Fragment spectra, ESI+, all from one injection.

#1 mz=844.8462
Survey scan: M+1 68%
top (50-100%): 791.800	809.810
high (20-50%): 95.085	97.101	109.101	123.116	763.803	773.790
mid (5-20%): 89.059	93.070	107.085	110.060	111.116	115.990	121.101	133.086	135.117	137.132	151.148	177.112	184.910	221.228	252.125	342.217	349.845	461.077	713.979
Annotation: C56H110NO3+; most likely C56H106O3 as [M+NH4]+. No structure assigned. Elutes at 13.9 min. CE 35.
Peak assignments: 93.070 = C7H9+; 95.085 = C7H11+; 97.101 = C7H13+; 107.085 = C8H11+; 109.101 = C8H13+; 111.116 = C8H15+; 121.101 = C9H13+; 123.116 = C9H15+; 135.117 = C10H15+; 137.132 = C10H17+; 151.148 = C11H19+; 763.803 = C55H103+ (loss of CH7NO3); 773.790 = C56H101+ (loss of H9NO3); 791.800 = C56H103O+ (loss of 2 H2O + NH3); 809.810 = C56H105O2+ (loss of H2O + NH3)
Chance of each structure for C56H106O3 [M+NH4]+: C=C1C(=O)OC(C)(CCCCCCCCCCCCCCCCCCCCCCCCCCCCCCCCCCCCCCC=CCCCCCCCCCC)C1O (in silico), p=15%; other, p=85%

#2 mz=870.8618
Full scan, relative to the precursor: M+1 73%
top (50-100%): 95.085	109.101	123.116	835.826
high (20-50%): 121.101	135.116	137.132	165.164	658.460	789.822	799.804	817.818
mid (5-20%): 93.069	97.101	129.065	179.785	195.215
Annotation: C58H112NO3+; most likely C58H108O3 as [M+NH4]+. No structure assigned. Elutes at 13.9 min. CE 35.
Peak assignments: 93.069 = C7H9+; 95.085 = C7H11+; 97.101 = C7H13+; 109.101 = C8H13+; 121.101 = C9H13+; 123.116 = C9H15+; 135.116 = C10H15+; 137.132 = C10H17+; 165.164 = C12H21+; 799.804 = C58H103+ (loss of H9NO3); 835.826 = C58H107O2+ (loss of H2O + NH3)

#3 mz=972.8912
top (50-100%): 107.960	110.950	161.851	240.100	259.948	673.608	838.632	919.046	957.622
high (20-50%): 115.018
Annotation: Best ion formula, uncertain: C62H118NO6+. Some main peaks are unassigned, so the spectrum may be mixed. Elutes at 13.9 min. CE 35.

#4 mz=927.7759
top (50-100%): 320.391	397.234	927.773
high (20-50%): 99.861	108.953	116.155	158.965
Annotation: Composition C57H108KO6+; not identified further. This ion alone may not settle the call. Some main peaks are unassigned, so the spectrum may be mixed. Elutes at 13.9 min. CE 35.

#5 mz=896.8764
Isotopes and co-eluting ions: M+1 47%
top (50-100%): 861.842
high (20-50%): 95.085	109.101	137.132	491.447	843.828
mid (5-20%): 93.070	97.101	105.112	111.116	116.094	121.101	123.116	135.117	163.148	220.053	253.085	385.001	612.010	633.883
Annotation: Small ions: 163.148 C12H19+, 137.132 C10H17+, 135.117 C10H15+, 123.116 C9H15+, 121.101 C9H13+, 111.116 C8H15+, 109.101 C8H13+, 97.101 C7H13+, 95.085 C7H11+, 93.070 C7H9+. Elutes at 13.9 min. CE 35.

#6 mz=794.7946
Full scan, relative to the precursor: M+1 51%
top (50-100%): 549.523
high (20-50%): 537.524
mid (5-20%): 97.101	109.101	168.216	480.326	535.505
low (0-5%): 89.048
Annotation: Small ions: 109.101 C8H13+, 97.101 C7H13+. Elutes at 13.9 min. CE 35.

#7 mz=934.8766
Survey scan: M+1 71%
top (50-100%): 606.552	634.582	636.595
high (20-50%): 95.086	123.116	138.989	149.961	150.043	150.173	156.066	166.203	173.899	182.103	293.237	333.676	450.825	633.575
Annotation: Best ion formula, uncertain: C59H116NO6+. Elutes at 13.9 min. CE 35.

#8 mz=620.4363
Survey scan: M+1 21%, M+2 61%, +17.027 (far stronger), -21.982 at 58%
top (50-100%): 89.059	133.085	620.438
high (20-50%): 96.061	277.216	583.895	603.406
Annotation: [M+NH4]+ of C32H58O10; a weak lead is Igepal CA, CC(C)(C)CC(C)(C)c1ccc(OCCOCCOCCOCCOCCOCCOCCOCCOCCO)cc1 or something close to it. Elutes at 13.9 min. CE 35.
Peak assignments: 89.059 = C4H9O2+; 277.216 = C18H29O2+; 603.406 = C32H59O10+ (loss of NH3); 620.438 = C32H62NO10+ (precursor)
Chance of each structure for C32H58O10 [M+NH4]+: Igepal CA, CC(C)(C)CC(C)(C)c1ccc(OCCOCCOCCOCCOCCOCCOCCOCCOCCO)cc1, p=39%; CCCCCCCCc1ccc(OCCOCCOCCOCCOCCOCCOCCOCCOCCO)cc1, p=6%; other, p=55%

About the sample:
Organism: Homo sapiens
Mass spectrometer: Obitrap ID-X Tribrid
Decomposition stage: Skeletonised
Method: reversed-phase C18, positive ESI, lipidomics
Material: tibial bone
Clinical group: deceased body donor
Time: 219 days post-mortem
Dataset: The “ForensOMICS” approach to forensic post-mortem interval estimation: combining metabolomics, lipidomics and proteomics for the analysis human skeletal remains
